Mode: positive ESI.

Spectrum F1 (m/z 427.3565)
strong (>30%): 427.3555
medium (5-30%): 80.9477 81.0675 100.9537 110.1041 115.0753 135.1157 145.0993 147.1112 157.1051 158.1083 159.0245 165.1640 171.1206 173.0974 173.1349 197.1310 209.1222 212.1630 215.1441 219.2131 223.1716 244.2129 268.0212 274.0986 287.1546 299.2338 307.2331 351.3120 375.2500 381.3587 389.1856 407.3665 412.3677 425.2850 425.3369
Best ion formula, uncertain: C29H47O2+. A better scan would help confirm this. Much of the strong signal is not assigned to this ion. RT = 8.6 min

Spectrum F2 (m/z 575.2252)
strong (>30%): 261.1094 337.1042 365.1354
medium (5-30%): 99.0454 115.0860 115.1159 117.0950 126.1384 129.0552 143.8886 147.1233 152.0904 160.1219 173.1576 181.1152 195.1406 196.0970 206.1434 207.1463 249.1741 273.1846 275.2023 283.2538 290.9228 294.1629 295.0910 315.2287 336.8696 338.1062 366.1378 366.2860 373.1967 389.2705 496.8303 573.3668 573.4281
Low-mass fragments fit 147.1233 C5H15N4O+, 129.0552 C6H9O3+, 115.0860 C5H11N2O+. No confident formula. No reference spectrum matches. RT = 8.6 min

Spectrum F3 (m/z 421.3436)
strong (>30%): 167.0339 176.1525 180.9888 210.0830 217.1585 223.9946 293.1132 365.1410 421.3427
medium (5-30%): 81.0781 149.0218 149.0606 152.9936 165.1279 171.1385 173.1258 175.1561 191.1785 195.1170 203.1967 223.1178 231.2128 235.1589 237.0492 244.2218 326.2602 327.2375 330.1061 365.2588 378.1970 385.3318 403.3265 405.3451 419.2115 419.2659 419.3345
Best ion formula, uncertain: C25H45N2O3+. Much of the strong signal is not assigned to this ion. RT = 8.8 min

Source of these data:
Species: Homo sapiens
Acquired on: maXis
Preparation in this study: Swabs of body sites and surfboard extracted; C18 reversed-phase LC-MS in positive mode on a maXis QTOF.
Sample metadata: material: skin swab: Chest; method: C18 reversed phase, positive mode, maXis
Title: Surferbiome Ireland
